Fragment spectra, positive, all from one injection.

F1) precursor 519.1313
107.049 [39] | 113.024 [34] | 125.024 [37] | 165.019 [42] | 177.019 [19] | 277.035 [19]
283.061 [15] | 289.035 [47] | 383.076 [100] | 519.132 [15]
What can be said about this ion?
C28H23O10+; most likely C28H22O10 as [M+H]+. No structure assigned. (p = 0.88). RT = 337 s.
Assigned peaks: 519.132 = C28H23O10+ (precursor) | 383.076 = C20H15O8+ | 289.035 = C14H9O7+ | 283.061 = C16H11O5+ | 277.035 = C13H9O7+ | 177.019 = C9H5O4+ | 165.019 = C8H5O4+ | 125.024 = C6H5O3+ | 113.024 = C5H5O3+ | 107.049 = C7H7O+

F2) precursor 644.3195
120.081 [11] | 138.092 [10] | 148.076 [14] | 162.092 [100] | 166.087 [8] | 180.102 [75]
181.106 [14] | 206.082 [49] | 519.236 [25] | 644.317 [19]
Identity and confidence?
Fragments with one fitting formula: 120.081 C8H10N+. RT = 338 s

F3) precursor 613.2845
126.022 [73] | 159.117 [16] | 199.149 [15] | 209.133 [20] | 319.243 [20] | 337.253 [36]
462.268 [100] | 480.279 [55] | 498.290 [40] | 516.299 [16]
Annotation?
[M+NH4]+ of C26H45NO10S2; a weak lead is 3-Sulfocholyltaurine, CC(CCC(=O)NCCS(=O)(=O)O)C1CCC2C3C(O)CC4CC(OS(=O)(=O)O)CCC4(C)C3CC(O)C12C or something close to it. Likely class: Steroids and steroid derivatives. (p = 0.52). RT = 339 s.
Candidates for C26H45NO10S2 [M+NH4]+, with the chance of each: 3-Sulfocholyltaurine, CC(CCC(=O)NCCS(=O)(=O)O)C1CCC2C3C(O)CC4CC(OS(=O)(=O)O)CCC4(C)C3CC(O)C12C, p=26% | CC(CCC(=O)NCCS(=O)(=O)O)C1CCC2C3C(OS(=O)(=O)O)CC4CC(O)CCC4(C)C3CC(O)C12C, p=16% | something else, p=58%
Assigned peaks: 516.299 = C26H46NO7S+ (loss of H3NO3S) | 498.290 = C23H48NO6S2+ | 199.149 = C15H19+ | 159.117 = C12H15+ | 126.022 = C2H8NO3S+

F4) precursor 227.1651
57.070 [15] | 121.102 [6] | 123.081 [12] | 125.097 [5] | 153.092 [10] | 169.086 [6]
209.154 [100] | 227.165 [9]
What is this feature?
Ion formula C13H23O3+; adduct and structure open. A better scan would help confirm this. (p = 0.97). RT = 339 s.
Assigned peaks: 227.165 = C13H23O3+ (precursor) | 209.154 = C13H21O2+ (loss of H2O) | 169.086 = C9H13O3+ (loss of C4H10) | 153.092 = C9H13O2+ (loss of C4H10O) | 125.097 = C8H13O+ | 123.081 = C8H11O+ | 121.102 = C9H13+ | 57.070 = C4H9+

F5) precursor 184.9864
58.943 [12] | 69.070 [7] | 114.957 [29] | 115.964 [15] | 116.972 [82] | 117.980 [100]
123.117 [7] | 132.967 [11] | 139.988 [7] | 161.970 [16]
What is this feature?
Likely inorganic or metal-containing ion. (p = 0.80). RT = 340 s

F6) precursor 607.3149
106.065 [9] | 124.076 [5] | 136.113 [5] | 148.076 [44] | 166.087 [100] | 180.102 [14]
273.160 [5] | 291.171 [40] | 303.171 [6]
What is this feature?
Tentative composition C33H43N4O7+. Likely class: Tetrapyrroles and derivatives. A better scan would help confirm this. (p = 0.86). RT = 341 s.
Assigned peaks: 303.171 = C17H23N2O3+ | 291.171 = C16H23N2O3+ | 273.160 = C16H21N2O2+ | 180.102 = C10H14NO2+ | 166.087 = C9H12NO2+ | 148.076 = C9H10NO+ | 136.113 = C9H14N+ | 124.076 = C7H10NO+ | 106.065 = C7H8N+

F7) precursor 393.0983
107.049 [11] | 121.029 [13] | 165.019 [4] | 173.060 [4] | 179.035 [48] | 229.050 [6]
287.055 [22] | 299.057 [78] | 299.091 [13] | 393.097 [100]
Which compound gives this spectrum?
C22H17O7+; most likely C22H16O7 as [M+H]+. No structure assigned. (p = 0.89). RT = 342 s.
Assigned peaks: 393.097 = C22H17O7+ (precursor) | 299.057 = C16H11O6+ (loss of C6H6O) | 287.055 = C15H11O6+ | 229.050 = C13H9O4+ | 179.035 = C9H7O4+ | 173.060 = C11H9O2+ | 165.019 = C8H5O4+ | 121.029 = C7H5O2+ | 107.049 = C7H7O+

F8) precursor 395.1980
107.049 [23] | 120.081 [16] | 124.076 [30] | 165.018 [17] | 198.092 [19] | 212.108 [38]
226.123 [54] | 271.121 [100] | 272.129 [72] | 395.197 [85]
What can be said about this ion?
Tentative composition C23H27N2O4+. A better scan would help confirm this. (p = 0.86). RT = 342 s.
Assigned peaks: 395.197 = C23H27N2O4+ (precursor) | 272.129 = C16H18NO3+ | 226.123 = C15H16NO+ | 212.108 = C14H14NO+ | 198.092 = C13H12NO+ | 165.018 = C8H5O4+ | 124.076 = C7H10NO+ | 120.081 = C8H10N+ | 107.049 = C7H7O+

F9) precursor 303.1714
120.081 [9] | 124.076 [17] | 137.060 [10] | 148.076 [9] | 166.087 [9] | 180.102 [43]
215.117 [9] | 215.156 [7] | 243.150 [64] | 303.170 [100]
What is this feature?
[M+H]+ of C17H22N2O3; a weak lead is CCC1=C(C)C(=O)NC1=Cc1[nH]c(C)c(CCC(=O)O)c1C or something close to it. (p = 0.51). RT = 342 s.
Candidates for C17H22N2O3 [M+H]+, with the chance of each: CCC1=C(C)C(=O)NC1=Cc1[nH]c(C)c(CCC(=O)O)c1C, p=36% | CCC1=C(CC)C(=Cc2[nH]cc(CCC(=O)O)c2C)NC1=O, p=3% | something else, p=61%
Assigned peaks: 303.170 = C17H23N2O3+ (precursor) | 243.150 = C15H19N2O+ (loss of C2H4O2) | 215.156 = C14H19N2+ (loss of C3H4O3) | 215.117 = C13H15N2O+ (loss of C4H8O2) | 180.102 = C10H14NO2+ | 166.087 = C9H12NO2+ | 148.076 = C9H10NO+ | 137.060 = C8H9O2+ | 124.076 = C7H10NO+ | 120.081 = C8H10N+

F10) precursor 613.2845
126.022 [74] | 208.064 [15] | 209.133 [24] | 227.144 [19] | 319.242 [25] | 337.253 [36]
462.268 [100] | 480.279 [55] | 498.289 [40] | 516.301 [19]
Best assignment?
[M+NH4]+ of C26H45NO10S2; a weak lead is 3-Sulfocholyltaurine, CC(CCC(=O)NCCS(=O)(=O)O)C1CCC2C3C(O)CC4CC(OS(=O)(=O)O)CCC4(C)C3CC(O)C12C or something close to it. Likely class: Steroids and steroid derivatives. (p = 0.52). RT = 342 s.
Candidates for C26H45NO10S2 [M+NH4]+, with the chance of each: 3-Sulfocholyltaurine, CC(CCC(=O)NCCS(=O)(=O)O)C1CCC2C3C(O)CC4CC(OS(=O)(=O)O)CCC4(C)C3CC(O)C12C, p=26% | CC(CCC(=O)NCCS(=O)(=O)O)C1CCC2C3C(OS(=O)(=O)O)CC4CC(O)CCC4(C)C3CC(O)C12C, p=16% | something else, p=58%
Assigned peaks: 516.301 = C26H46NO7S+ (loss of H3NO3S) | 498.289 = C23H48NO6S2+ | 227.144 = C16H19O+ | 208.064 = C7H14NO4S+ | 126.022 = C2H8NO3S+

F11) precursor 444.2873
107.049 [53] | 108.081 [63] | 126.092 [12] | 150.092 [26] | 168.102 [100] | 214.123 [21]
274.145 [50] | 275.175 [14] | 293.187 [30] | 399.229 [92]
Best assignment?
Tentative composition C25H38N3O4+. (p = 0.57). RT = 343 s.
Assigned peaks: 399.229 = C23H31N2O4+ (loss of C2H7N) | 293.187 = C16H25N2O3+ | 275.175 = C16H23N2O2+ | 274.145 = C16H20NO3+ | 214.123 = C14H16NO+ | 168.102 = C9H14NO2+ | 150.092 = C9H12NO+ | 126.092 = C7H12NO+ | 108.081 = C7H10N+ | 107.049 = C7H7O+

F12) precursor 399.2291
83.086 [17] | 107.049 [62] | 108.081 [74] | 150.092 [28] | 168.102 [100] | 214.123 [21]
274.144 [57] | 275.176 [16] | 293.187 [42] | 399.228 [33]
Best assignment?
C23H31N2O4+; most likely C23H30N2O4 as [M+H]+. No structure assigned. (p = 0.82). RT = 343 s.
Assigned peaks: 399.228 = C23H31N2O4+ (precursor) | 293.187 = C16H25N2O3+ | 275.176 = C16H23N2O2+ | 274.144 = C16H20NO3+ | 214.123 = C14H16NO+ | 168.102 = C9H14NO2+ | 150.092 = C9H12NO+ | 108.081 = C7H10N+ | 107.049 = C7H7O+ | 83.086 = C6H11+

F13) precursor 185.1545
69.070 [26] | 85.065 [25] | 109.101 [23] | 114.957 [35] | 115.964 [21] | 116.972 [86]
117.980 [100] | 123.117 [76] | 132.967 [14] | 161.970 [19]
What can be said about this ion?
C11H21O2+; most likely C11H20O2 as [M+H]+. No structure assigned. Much of the strong signal is not assigned to this ion. RT = 344 s

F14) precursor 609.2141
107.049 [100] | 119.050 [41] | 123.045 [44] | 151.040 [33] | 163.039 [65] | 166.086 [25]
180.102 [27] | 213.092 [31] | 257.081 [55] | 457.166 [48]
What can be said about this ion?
C36H33O9+; most likely C36H32O9 as [M+H]+. No structure assigned. A better scan would help confirm this. (p = 0.87). RT = 345 s.
Assigned peaks: 457.166 = C28H25O6+ | 257.081 = C15H13O4+ | 213.092 = C14H13O2+ | 163.039 = C9H7O3+ | 151.040 = C8H7O3+ | 123.045 = C7H7O2+ | 119.050 = C8H7O+ | 107.049 = C7H7O+

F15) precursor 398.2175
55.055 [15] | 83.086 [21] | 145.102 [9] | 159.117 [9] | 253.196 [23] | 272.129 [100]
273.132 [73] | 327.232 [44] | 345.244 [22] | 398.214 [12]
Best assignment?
Fragments with one fitting formula: 159.117 C12H15+, 145.102 C11H13+, 83.086 C6H11+, 55.055 C4H7+. RT = 345 s

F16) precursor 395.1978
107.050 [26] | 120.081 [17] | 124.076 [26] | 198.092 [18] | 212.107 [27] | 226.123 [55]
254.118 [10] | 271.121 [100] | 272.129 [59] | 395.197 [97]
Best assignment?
C23H27N2O4+; most likely C23H26N2O4 as [M+H]+. No structure assigned. A better scan would help confirm this. (p = 0.74). RT = 346 s.
Assigned peaks: 395.197 = C23H27N2O4+ (precursor) | 272.129 = C16H18NO3+ | 254.118 = C16H16NO2+ | 226.123 = C15H16NO+ | 212.107 = C14H14NO+ | 198.092 = C13H12NO+ | 124.076 = C7H10NO+ | 120.081 = C8H10N+ | 107.050 = C7H7O+

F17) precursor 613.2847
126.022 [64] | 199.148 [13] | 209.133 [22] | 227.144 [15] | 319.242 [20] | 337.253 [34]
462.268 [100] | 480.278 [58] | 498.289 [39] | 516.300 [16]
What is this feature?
[M+NH4]+ of C26H45NO10S2; a weak lead is 3-Sulfocholyltaurine, CC(CCC(=O)NCCS(=O)(=O)O)C1CCC2C3C(O)CC4CC(OS(=O)(=O)O)CCC4(C)C3CC(O)C12C or something close to it. Likely class: Steroids and steroid derivatives. (p = 0.52). RT = 346 s.
Candidates for C26H45NO10S2 [M+NH4]+, with the chance of each: 3-Sulfocholyltaurine, CC(CCC(=O)NCCS(=O)(=O)O)C1CCC2C3C(O)CC4CC(OS(=O)(=O)O)CCC4(C)C3CC(O)C12C, p=26% | CC(CCC(=O)NCCS(=O)(=O)O)C1CCC2C3C(OS(=O)(=O)O)CC4CC(O)CCC4(C)C3CC(O)C12C, p=16% | something else, p=58%
Assigned peaks: 516.300 = C26H46NO7S+ (loss of H3NO3S) | 498.289 = C23H48NO6S2+ | 227.144 = C16H19O+ | 199.148 = C15H19+ | 126.022 = C2H8NO3S+

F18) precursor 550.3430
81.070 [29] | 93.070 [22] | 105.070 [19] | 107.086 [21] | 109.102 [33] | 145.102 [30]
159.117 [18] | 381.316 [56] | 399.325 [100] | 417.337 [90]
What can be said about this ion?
C27H52NO8S+; most likely C27H48O8S as [M+NH4]+. No structure assigned. Likely class: Steroids and steroid derivatives. (p = 0.94). RT = 348 s.
Candidates for C27H48O8S [M+NH4]+, with the chance of each: CC(CCCC(C)(O)COS(=O)(=O)O)C1CCC2C3C(O)CC4CC(O)CCC4(C)C3CC(O)C12C, p=14% | 5b-Cyprinol sulfate, CC(CCCC(CO)COS(=O)(=O)O)C1CCC2C3C(O)CC4CC(O)CCC4(C)C3CC(O)C12C, p=6% | CC(CO)C(CCC(C)C1CCC2C3C(O)CC4CC(O)CCC4(C)C3CC(O)C12C)OS(=O)(=O)O (in silico), p=3% | something else, p=77%
Assigned peaks: 417.337 = C24H49O3S+ | 381.316 = C24H45OS+ | 159.117 = C12H15+ | 145.102 = C11H13+ | 109.102 = C8H13+ | 107.086 = C8H11+ | 105.070 = C8H9+ | 93.070 = C7H9+ | 81.070 = C6H9+

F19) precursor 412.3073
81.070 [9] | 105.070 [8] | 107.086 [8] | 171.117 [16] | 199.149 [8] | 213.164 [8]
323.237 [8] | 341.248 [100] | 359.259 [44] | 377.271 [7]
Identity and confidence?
[M+NH4]+ of C23H38O5; probably Norcholic acid, CC(CC(=O)O)C1CCC2C3C(O)CC4CC(O)CCC4(C)C3CC(O)C12C or a near isomer. Likely class: Steroids and steroid derivatives. A better scan would help confirm this. (p = 0.71). RT = 348 s.
Candidates for C23H38O5 [M+NH4]+, with the chance of each: Norcholic acid, CC(CC(=O)O)C1CCC2C3C(O)CC4CC(O)CCC4(C)C3CC(O)C12C, p=11% | CC(CCC(=O)O)C1CCC2C1C(O)CC1C2C(O)CC2CC(O)CCC21C, p=5% | Noravicholic acid, CC(CC(=O)O)C1C(O)CC2C3C(O)CC4CC(O)CCC4(C)C3CCC21C, p=3% | CC(CCC(=O)O)C1CCC2C3C(O)CC4CC(O)CCC4C3CC(O)C12C, p=3% | CC12CCC(O)CC1CC(O)C1C2CC(O)C2(C)C(CCCC(=O)O)CCC12, p=3% | something else, p=75%
Assigned peaks: 377.271 = C23H37O4+ (loss of H2O + NH3) | 359.259 = C23H35O3+ (loss of 2 H2O + NH3) | 341.248 = C23H33O2+ (loss of H9NO3) | 323.237 = C23H31O+ (loss of H11NO4) | 213.164 = C16H21+ | 199.149 = C15H19+ | 171.117 = C13H15+ | 107.086 = C8H11+ | 105.070 = C8H9+ | 81.070 = C6H9+

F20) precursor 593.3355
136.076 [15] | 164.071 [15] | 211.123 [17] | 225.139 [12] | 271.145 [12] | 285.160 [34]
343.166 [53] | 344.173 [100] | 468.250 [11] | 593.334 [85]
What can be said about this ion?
C33H45N4O6+; most likely C33H44N4O6 as [M+H]+. No structure assigned. Likely class: Tetrapyrroles and derivatives. (p = 0.74). RT = 348 s.
Candidates for C33H44N4O6 [M+H]+, with the chance of each: CCC1=C(C)C(CC2=NC(=Cc3[nH]c(CC4NC(=O)C(C)C4CC)c(C)c3CCC(=O)O)C(CCC(=O)O)=C2C)NC1=O (in silico), p=17% | something else, p=83%
Assigned peaks: 593.334 = C33H45N4O6+ (precursor) | 468.250 = C26H34N3O5+ | 343.166 = C19H23N2O4+ | 285.160 = C17H21N2O2+ | 271.145 = C16H19N2O2+ | 225.139 = C15H17N2+ | 211.123 = C14H15N2+ | 164.071 = C9H10NO2+ | 136.076 = C8H10NO+

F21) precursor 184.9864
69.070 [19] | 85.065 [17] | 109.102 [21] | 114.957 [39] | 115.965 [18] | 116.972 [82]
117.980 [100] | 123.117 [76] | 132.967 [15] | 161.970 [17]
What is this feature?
Likely inorganic or metal-containing ion. A better scan would help confirm this. (p = 0.78). RT = 349 s

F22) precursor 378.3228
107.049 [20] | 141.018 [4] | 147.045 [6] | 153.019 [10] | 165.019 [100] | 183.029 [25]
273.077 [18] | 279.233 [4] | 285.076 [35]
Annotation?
Tentative composition C20H44NO5+. A better scan would help confirm this. RT = 349 s

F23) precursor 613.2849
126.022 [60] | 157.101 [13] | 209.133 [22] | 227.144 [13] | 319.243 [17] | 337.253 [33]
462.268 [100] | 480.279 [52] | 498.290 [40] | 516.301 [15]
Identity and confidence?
[M+NH4]+ of C26H45NO10S2; a weak lead is 3-Sulfocholyltaurine, CC(CCC(=O)NCCS(=O)(=O)O)C1CCC2C3C(O)CC4CC(OS(=O)(=O)O)CCC4(C)C3CC(O)C12C or something close to it. Likely class: Steroids and steroid derivatives. (p = 0.52). RT = 350 s.
Candidates for C26H45NO10S2 [M+NH4]+, with the chance of each: 3-Sulfocholyltaurine, CC(CCC(=O)NCCS(=O)(=O)O)C1CCC2C3C(O)CC4CC(OS(=O)(=O)O)CCC4(C)C3CC(O)C12C, p=26% | CC(CCC(=O)NCCS(=O)(=O)O)C1CCC2C3C(OS(=O)(=O)O)CC4CC(O)CCC4(C)C3CC(O)C12C, p=16% | something else, p=58%
Assigned peaks: 516.301 = C26H46NO7S+ (loss of H3NO3S) | 498.290 = C23H48NO6S2+ | 227.144 = C16H19O+ | 157.101 = C12H13+ | 126.022 = C2H8NO3S+

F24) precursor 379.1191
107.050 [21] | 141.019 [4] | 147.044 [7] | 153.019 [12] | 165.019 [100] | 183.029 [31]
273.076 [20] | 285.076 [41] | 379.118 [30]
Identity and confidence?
C22H19O6+; most likely C22H18O6 as [M+H]+. No structure assigned. A better scan would help confirm this. (p = 0.92). RT = 350 s.
Candidates for C22H18O6 [M+H]+, with the chance of each: Phelligrin A, O=C1CC(c2ccc(O)cc2)Oc2cc(O)c(Cc3ccccc3O)c(O)c21, p=14% | O=C1CC(c2ccc(O)cc2)Oc2c(Cc3ccc(O)cc3)c(O)cc(O)c21, p=4% | O=C1CC(c2ccc(O)cc2)Oc2c(Cc3ccccc3O)c(O)cc(O)c21 (in silico), p=4% | something else, p=78%
Assigned peaks: 379.118 = C22H19O6+ (precursor) | 285.076 = C16H13O5+ (loss of C6H6O) | 273.076 = C15H13O5+ | 183.029 = C8H7O5+ | 165.019 = C8H5O4+ | 153.019 = C7H5O4+ | 147.044 = C9H7O2+ | 141.019 = C6H5O4+ | 107.050 = C7H7O+

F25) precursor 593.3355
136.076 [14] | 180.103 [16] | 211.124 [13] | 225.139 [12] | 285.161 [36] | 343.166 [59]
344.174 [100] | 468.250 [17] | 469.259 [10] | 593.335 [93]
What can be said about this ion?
C33H45N4O6+; most likely C33H44N4O6 as [M+H]+. No structure assigned. Likely class: Tetrapyrroles and derivatives. (p = 0.74). RT = 352 s.
Candidates for C33H44N4O6 [M+H]+, with the chance of each: CCC1=C(C)C(CC2=NC(=Cc3[nH]c(CC4NC(=O)C(C)C4CC)c(C)c3CCC(=O)O)C(CCC(=O)O)=C2C)NC1=O (in silico), p=17% | something else, p=83%
Assigned peaks: 593.335 = C33H45N4O6+ (precursor) | 469.259 = C28H37O6+ | 468.250 = C26H34N3O5+ | 343.166 = C19H23N2O4+ | 285.161 = C17H21N2O2+ | 225.139 = C15H17N2+ | 211.124 = C14H15N2+ | 180.103 = C10H14NO2+ | 136.076 = C8H10NO+

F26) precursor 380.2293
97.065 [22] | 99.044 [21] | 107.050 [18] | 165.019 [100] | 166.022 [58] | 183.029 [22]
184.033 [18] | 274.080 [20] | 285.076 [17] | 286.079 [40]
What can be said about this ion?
Tentative composition C17H34NO8+. (p = 0.69). RT = 352 s.
Assigned peaks: 183.029 = C8H7O5+ | 165.019 = C8H5O4+ | 107.050 = C7H7O+ | 99.044 = C5H7O2+ | 97.065 = C6H9O+

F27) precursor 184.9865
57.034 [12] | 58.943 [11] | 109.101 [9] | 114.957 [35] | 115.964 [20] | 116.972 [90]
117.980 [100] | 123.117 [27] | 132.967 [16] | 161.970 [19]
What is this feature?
Likely inorganic or metal-containing ion. (p = 0.80). RT = 352 s

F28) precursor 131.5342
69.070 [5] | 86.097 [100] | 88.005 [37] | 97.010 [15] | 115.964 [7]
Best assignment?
No confident match or formula. RT = 354 s

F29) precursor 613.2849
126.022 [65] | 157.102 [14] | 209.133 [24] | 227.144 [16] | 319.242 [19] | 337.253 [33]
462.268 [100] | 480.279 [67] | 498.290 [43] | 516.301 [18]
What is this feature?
[M+NH4]+ of C26H45NO10S2; a weak lead is 3-Sulfocholyltaurine, CC(CCC(=O)NCCS(=O)(=O)O)C1CCC2C3C(O)CC4CC(OS(=O)(=O)O)CCC4(C)C3CC(O)C12C or something close to it. Likely class: Steroids and steroid derivatives. (p = 0.52). RT = 354 s.
Candidates for C26H45NO10S2 [M+NH4]+, with the chance of each: 3-Sulfocholyltaurine, CC(CCC(=O)NCCS(=O)(=O)O)C1CCC2C3C(O)CC4CC(OS(=O)(=O)O)CCC4(C)C3CC(O)C12C, p=26% | CC(CCC(=O)NCCS(=O)(=O)O)C1CCC2C3C(OS(=O)(=O)O)CC4CC(O)CCC4(C)C3CC(O)C12C, p=16% | something else, p=58%
Assigned peaks: 516.301 = C26H46NO7S+ (loss of H3NO3S) | 498.290 = C23H48NO6S2+ | 227.144 = C16H19O+ | 157.102 = C12H13+ | 126.022 = C2H8NO3S+

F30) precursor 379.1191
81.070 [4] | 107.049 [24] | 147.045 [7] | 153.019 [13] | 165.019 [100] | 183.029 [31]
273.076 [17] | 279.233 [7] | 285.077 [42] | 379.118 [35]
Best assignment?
C22H19O6+; most likely C22H18O6 as [M+H]+. No structure assigned. A better scan would help confirm this. (p = 0.92). RT = 354 s.
Candidates for C22H18O6 [M+H]+, with the chance of each: Phelligrin A, O=C1CC(c2ccc(O)cc2)Oc2cc(O)c(Cc3ccccc3O)c(O)c21, p=14% | O=C1CC(c2ccc(O)cc2)Oc2c(Cc3ccc(O)cc3)c(O)cc(O)c21, p=4% | O=C1CC(c2ccc(O)cc2)Oc2c(Cc3ccccc3O)c(O)cc(O)c21 (in silico), p=4% | something else, p=78%
Assigned peaks: 379.118 = C22H19O6+ (precursor) | 285.077 = C16H13O5+ (loss of C6H6O) | 273.076 = C15H13O5+ | 183.029 = C8H7O5+ | 165.019 = C8H5O4+ | 153.019 = C7H5O4+ | 147.045 = C9H7O2+ | 107.049 = C7H7O+ | 81.070 = C6H9+

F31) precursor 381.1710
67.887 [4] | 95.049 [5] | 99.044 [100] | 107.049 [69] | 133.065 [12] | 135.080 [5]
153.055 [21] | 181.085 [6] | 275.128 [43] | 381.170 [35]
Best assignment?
Tentative formulas, best first: C23H25O5+, score 0.83. The first would be C23H24O5 as [M+H]+. If C23H25O5+: fragments: 275.128 C16H19O4+, 181.085 C10H13O3+, 153.055 C8H9O3+, 135.080 C9H11O+, 133.065 C9H9O+, 107.049 C7H7O+, 99.044 C5H7O2+, 95.049 C6H7O+. RT = 355 s

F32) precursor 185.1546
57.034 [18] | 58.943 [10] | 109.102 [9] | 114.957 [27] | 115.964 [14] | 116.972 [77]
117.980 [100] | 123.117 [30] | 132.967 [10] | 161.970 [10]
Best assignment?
C11H21O2+; most likely C11H20O2 as [M+H]+. No structure assigned. Much of the strong signal is not assigned to this ion. RT = 356 s

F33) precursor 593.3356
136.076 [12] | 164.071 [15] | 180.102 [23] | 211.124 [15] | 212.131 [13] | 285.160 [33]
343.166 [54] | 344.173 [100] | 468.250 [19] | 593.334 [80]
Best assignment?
C33H45N4O6+; most likely C33H44N4O6 as [M+H]+. No structure assigned. Likely class: Tetrapyrroles and derivatives. (p = 0.73). RT = 356 s.
Candidates for C33H44N4O6 [M+H]+, with the chance of each: CCC1=C(C)C(CC2=NC(=Cc3[nH]c(CC4NC(=O)C(C)C4CC)c(C)c3CCC(=O)O)C(CCC(=O)O)=C2C)NC1=O (in silico), p=17% | something else, p=83%
Assigned peaks: 593.334 = C33H45N4O6+ (precursor) | 468.250 = C26H34N3O5+ | 343.166 = C19H23N2O4+ | 285.160 = C17H21N2O2+ | 211.124 = C14H15N2+ | 180.102 = C10H14NO2+ | 164.071 = C9H10NO2+ | 136.076 = C8H10NO+

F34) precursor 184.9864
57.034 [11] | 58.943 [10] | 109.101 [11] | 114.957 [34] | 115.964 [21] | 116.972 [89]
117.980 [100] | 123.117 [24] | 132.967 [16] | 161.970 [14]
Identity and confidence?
Likely inorganic or metal-containing ion. (p = 0.80). RT = 356 s

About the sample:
Source: Mus musculus
Instrument: Q Exactive
Data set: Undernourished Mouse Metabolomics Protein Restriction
